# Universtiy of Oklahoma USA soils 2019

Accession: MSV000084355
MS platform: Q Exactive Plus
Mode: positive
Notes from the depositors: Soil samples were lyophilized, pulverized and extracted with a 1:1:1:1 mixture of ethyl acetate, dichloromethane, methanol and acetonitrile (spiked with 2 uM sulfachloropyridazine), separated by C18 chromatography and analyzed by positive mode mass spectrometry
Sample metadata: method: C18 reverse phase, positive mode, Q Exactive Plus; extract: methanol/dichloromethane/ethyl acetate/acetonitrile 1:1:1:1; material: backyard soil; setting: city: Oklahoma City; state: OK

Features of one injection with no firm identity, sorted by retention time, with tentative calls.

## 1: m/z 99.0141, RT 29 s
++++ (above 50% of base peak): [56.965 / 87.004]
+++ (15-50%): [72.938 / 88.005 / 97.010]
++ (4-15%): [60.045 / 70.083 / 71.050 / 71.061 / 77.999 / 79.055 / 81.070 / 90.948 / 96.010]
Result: Not annotated.

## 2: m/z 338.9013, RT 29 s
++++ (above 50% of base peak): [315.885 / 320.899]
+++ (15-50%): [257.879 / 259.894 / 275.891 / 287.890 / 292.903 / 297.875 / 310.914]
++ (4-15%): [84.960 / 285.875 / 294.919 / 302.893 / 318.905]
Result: Likely inorganic or metal-containing ion. Estimated probability 0.80.

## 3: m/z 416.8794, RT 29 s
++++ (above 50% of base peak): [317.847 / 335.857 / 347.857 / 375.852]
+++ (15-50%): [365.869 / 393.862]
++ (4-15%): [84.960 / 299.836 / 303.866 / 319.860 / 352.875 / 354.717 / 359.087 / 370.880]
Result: Likely inorganic or metal-containing ion. Estimated probability 0.80.

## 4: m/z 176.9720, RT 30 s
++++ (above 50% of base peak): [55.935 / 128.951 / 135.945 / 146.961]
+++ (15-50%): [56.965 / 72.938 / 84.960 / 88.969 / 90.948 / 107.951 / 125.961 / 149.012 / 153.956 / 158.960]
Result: Likely inorganic or metal-containing ion. Estimated probability 0.80.

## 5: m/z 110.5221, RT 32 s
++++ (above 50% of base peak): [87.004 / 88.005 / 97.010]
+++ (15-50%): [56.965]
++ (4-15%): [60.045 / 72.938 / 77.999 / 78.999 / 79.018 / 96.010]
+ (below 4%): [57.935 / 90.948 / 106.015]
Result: Not annotated.

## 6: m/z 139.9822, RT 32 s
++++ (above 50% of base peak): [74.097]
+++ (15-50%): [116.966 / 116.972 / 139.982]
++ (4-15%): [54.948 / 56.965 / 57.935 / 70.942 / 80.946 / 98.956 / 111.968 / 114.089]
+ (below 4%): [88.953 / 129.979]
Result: Likely inorganic or metal-containing ion. Estimated probability 0.80.

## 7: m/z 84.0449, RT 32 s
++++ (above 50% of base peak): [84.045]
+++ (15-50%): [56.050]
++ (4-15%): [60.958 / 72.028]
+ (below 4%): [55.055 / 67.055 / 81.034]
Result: Losses from the precursor: CO to 56.050. Low-mass fragments fit 56.050 C3H6N+. Tentative formulas, best first: C4H6NO+, score 0.10.

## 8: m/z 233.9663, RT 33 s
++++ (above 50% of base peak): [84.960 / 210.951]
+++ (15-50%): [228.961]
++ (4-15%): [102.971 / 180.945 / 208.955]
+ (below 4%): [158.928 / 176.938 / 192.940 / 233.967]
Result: Likely inorganic or metal-containing ion. Estimated probability 0.80.

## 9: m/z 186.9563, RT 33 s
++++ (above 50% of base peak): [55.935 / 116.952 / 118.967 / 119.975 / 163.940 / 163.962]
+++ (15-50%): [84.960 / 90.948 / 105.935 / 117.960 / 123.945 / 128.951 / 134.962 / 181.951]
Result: Likely inorganic or metal-containing ion. Estimated probability 0.80.

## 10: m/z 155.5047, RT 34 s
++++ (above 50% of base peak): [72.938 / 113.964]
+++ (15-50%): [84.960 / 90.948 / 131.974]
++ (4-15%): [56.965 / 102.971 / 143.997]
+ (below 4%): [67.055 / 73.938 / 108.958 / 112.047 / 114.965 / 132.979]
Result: Likely inorganic or metal-containing ion. Estimated probability 0.80.

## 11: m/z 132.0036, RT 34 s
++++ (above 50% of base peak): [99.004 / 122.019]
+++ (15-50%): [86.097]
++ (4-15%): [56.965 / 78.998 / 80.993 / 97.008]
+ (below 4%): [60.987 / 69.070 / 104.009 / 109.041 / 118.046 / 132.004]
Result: Probably not a sample metabolite as such: magnesium adduct ion, MgC4H5O2Na+. Estimated probability 0.94.

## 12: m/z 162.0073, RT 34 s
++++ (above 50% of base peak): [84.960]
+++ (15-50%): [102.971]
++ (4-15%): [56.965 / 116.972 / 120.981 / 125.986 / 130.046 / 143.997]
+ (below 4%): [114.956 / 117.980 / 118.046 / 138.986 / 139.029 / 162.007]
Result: Likely inorganic or metal-containing ion. Estimated probability 0.80.

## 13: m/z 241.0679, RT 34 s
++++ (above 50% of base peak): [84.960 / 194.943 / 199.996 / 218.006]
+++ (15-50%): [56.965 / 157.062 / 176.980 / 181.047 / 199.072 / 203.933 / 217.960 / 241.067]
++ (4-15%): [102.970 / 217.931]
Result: Ion formula C9H14NaO6+; adduct and structure open. Some main peaks are unassigned, so the spectrum may be mixed.

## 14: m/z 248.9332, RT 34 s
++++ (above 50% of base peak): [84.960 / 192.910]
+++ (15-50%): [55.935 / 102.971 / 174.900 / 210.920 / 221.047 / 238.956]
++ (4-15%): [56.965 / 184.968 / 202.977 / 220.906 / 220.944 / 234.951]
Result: Likely inorganic or metal-containing ion. Estimated probability 0.80.

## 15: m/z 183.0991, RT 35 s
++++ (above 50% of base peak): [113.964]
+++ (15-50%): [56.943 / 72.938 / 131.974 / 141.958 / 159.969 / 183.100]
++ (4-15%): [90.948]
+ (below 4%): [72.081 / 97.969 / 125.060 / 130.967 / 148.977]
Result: Likely inorganic or metal-containing ion. This scan alone may not settle the call. Estimated probability 0.71.

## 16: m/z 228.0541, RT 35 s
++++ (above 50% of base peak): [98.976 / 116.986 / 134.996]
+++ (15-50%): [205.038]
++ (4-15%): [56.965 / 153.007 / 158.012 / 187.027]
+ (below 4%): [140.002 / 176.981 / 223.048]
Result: Probably not a sample metabolite as such: calcium adduct ion, CaC8H14NO4+. Estimated probability 0.91.

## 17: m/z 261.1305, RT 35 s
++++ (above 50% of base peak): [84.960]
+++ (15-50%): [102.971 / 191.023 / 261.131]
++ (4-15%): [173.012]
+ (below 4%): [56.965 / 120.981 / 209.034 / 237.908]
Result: Ion formula C10H22NaO6+; adduct and structure open. This ion alone may not settle the call. Some main peaks are unassigned, so the spectrum may be mixed.

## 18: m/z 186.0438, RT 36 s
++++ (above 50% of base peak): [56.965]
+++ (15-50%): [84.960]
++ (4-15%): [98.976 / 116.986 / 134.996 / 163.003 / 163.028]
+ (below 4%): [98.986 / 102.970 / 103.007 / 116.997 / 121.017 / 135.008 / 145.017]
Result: Probably not a sample metabolite as such: calcium adduct ion, CaC6H12NO3+. Estimated probability 0.90.

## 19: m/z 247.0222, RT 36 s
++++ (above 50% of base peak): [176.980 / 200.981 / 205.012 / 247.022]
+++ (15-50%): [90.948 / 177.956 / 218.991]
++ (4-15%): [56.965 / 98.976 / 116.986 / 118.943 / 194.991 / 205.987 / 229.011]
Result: Likely inorganic or metal-containing ion. Estimated probability 0.80.

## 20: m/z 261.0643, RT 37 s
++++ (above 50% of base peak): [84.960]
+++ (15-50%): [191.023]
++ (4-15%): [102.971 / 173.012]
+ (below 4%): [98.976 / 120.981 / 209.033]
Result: Probably not a sample metabolite as such: calcium adduct ion, CaC9H17O6+. Estimated probability 0.92.

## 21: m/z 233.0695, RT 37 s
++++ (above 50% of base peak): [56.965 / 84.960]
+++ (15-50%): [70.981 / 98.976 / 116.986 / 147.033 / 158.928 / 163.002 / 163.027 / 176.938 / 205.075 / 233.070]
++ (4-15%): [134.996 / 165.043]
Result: Probably not a sample metabolite as such: calcium adduct ion, CaC8H17O5+. Estimated probability 0.68.

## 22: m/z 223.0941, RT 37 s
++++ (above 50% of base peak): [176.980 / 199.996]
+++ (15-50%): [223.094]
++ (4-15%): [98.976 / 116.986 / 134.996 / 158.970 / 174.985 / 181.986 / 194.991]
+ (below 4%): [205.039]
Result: Ion formula probably C10H16NaO4+. The call may need more than this one scan. Some main peaks are unassigned, so the spectrum may be mixed.

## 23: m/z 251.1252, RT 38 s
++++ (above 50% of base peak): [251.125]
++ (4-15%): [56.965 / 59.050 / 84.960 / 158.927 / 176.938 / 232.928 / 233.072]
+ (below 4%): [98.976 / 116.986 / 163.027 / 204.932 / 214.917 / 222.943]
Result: Low-mass fragments fit 59.050 C3H7O+.

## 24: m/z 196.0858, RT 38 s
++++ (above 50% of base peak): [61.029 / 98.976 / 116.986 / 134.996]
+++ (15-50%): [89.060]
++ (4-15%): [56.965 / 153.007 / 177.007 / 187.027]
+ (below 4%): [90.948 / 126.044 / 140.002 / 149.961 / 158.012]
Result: Probably not a sample metabolite as such: calcium adduct ion, CaC5H18NO4+. Estimated probability 0.63.

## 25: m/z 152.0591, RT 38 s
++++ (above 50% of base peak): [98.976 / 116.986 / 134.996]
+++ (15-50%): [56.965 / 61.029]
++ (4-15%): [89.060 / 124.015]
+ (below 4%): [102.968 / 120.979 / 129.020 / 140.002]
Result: Low-mass fragments fit 89.060 C4H9O2+.

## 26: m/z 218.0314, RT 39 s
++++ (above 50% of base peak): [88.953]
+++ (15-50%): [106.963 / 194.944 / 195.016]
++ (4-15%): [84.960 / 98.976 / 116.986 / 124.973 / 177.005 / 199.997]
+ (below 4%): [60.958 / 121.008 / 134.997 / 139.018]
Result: Likely inorganic or metal-containing ion. Estimated probability 0.80.

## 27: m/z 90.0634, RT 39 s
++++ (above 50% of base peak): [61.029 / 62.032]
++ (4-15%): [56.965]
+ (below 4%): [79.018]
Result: Losses from the precursor: C2H4 to 62.032.

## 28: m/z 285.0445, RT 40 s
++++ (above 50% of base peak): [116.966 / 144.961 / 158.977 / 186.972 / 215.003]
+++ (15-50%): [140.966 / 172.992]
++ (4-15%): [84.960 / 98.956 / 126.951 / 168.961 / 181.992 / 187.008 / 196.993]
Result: Probably not a sample metabolite as such: calcium adduct ion, CaC11H16NO3Cl+. Estimated probability 0.77.

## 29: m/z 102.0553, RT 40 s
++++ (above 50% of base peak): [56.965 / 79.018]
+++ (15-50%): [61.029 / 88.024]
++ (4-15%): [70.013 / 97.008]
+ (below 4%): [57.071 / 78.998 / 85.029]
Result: Ion formula probably C4H8NO2+. Some main peaks are unassigned, so the spectrum may be mixed.
